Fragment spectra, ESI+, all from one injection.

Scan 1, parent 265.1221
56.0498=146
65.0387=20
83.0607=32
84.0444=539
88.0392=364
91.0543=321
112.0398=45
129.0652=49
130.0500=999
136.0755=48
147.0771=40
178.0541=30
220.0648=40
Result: Low-mass fragments fit 130.0500 C5H8NO3+, 91.0543 C7H7+, 88.0392 C3H6NO2+, 84.0444 C4H6NO+, 56.0498 C3H6N+. Commonly read as 91.0543 (benzyl or tropylium), 84.0444 (glutamate or glutamine fragment), though other structures fit. RT = 453 s

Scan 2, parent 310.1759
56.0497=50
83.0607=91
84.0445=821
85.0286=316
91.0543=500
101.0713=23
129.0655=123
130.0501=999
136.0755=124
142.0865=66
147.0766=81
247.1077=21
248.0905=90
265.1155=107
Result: Low-mass fragments fit 147.0766 C5H11N2O3+, 142.0865 C7H12NO2+, 136.0755 C8H10NO+, 130.0501 C5H8NO3+, 129.0655 C5H9N2O2+, 91.0543 C7H7+, 85.0286 C4H5O2+, 84.0445 C4H6NO+, 83.0607 C4H7N2+, 56.0497 C3H6N+. Commonly read as 91.0543 (benzyl or tropylium), 84.0445 (glutamate or glutamine fragment), though other structures fit. RT = 455 s

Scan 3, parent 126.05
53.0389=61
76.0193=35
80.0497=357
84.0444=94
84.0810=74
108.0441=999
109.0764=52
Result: Low-mass fragments fit 53.0389 C4H5+. RT = 459 s

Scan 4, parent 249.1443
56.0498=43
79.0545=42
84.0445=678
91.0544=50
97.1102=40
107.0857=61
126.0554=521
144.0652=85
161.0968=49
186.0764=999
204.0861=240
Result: Low-mass fragments fit 144.0652 C6H10NO3+, 107.0857 C8H11+, 84.0445 C4H6NO+. Commonly read as 84.0445 (glutamate or glutamine fragment), though other structures fit. RT = 465 s

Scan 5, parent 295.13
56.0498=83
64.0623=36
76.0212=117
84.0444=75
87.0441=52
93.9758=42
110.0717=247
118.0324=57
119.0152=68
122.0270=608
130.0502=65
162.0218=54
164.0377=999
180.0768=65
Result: Low-mass fragments fit 130.0502 C5H8NO3+, 110.0717 C5H8N3+, 87.0441 C4H7O2+, 84.0444 C4H6NO+, 56.0498 C3H6N+. Commonly read as 110.0717 (histidine immonium), though other structures fit. RT = 475 s

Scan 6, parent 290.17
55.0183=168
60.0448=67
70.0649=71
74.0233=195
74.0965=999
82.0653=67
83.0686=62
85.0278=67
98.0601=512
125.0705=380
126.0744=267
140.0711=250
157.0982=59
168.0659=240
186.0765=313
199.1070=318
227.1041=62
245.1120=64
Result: Low-mass fragments fit 140.0711 C7H10NO2+, 125.0705 C6H9N2O+, 98.0601 C5H8NO+, 82.0653 C5H8N+, 74.0965 C4H12N+, 74.0233 C2H4NO2+, 70.0649 C4H8N+, 60.0448 C2H6NO+, 55.0183 C3H3O+. RT = 488 s

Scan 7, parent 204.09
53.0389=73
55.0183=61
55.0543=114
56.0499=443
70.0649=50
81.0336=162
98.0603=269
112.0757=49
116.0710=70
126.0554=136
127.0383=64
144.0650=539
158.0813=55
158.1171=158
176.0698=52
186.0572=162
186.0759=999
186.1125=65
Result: Low-mass fragments fit 98.0603 C5H8NO+, 81.0336 C5H5O+, 70.0649 C4H8N+, 56.0499 C3H6N+, 55.0543 C4H7+, 55.0183 C3H3O+, 53.0389 C4H5+. RT = 497 s

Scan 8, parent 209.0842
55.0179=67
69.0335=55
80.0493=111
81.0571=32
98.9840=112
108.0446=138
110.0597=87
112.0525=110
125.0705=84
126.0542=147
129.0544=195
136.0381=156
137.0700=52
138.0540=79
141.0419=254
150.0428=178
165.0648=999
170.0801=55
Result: Low-mass fragments fit 80.0493 C5H6N+. RT = 502 s

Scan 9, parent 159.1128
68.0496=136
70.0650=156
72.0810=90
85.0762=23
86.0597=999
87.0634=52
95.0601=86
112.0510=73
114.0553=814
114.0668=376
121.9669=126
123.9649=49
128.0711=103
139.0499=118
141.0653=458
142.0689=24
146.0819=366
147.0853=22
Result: Low-mass fragments fit 128.0711 C6H10NO2+, 114.0553 C5H8NO2+, 86.0597 C4H8NO+, 72.0810 C4H10N+, 70.0650 C4H8N+, 68.0496 C4H6N+. Commonly read as 70.0650 (proline immonium), though other structures fit. RT = 516 s

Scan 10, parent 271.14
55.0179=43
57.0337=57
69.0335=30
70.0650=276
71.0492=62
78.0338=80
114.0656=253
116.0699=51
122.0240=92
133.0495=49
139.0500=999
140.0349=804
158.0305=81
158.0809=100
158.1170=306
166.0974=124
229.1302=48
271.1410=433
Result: Low-mass fragments fit 166.0974 C8H12N3O+, 158.0809 C7H12NO3+, 139.0500 C6H7N2O2+, 78.0338 C5H4N+, 71.0492 C4H7O+, 70.0650 C4H8N+, 57.0337 C3H5O+. Commonly read as 70.0650 (proline immonium), though other structures fit. RT = 526 s

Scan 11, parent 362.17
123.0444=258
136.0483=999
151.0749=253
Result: Low-mass fragments fit 123.0444 C7H7O2+. RT = 529 s

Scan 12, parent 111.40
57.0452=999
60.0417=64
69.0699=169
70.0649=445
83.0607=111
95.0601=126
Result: No confident match or formula. RT = 542 s

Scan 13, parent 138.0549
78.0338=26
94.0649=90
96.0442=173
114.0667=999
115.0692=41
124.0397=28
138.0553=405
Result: Low-mass fragments fit 96.0442 C5H6NO+, 94.0649 C6H8N+. RT = 556 s

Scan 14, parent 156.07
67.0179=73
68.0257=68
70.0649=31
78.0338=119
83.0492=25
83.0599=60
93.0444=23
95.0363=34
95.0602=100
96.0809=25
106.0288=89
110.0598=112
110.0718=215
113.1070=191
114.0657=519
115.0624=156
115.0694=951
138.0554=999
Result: Low-mass fragments fit 95.0602 C5H7N2+, 83.0599 C4H7N2+. RT = 558 s

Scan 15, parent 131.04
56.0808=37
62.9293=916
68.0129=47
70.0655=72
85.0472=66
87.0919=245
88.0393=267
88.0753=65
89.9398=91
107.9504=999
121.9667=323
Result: Low-mass fragments fit 70.0655 C4H8N+. RT = 558 s

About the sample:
Source: Homo sapiens
Mass spectrometer: Q Exactive
Smoking: NonSmoker
Material: urine
Method: pHILIC, Q Exactive, positive mode MS/MS
Clinical group: resistant hypertension patients
Extract: chloroform/methanol/water (1:3:1)
Data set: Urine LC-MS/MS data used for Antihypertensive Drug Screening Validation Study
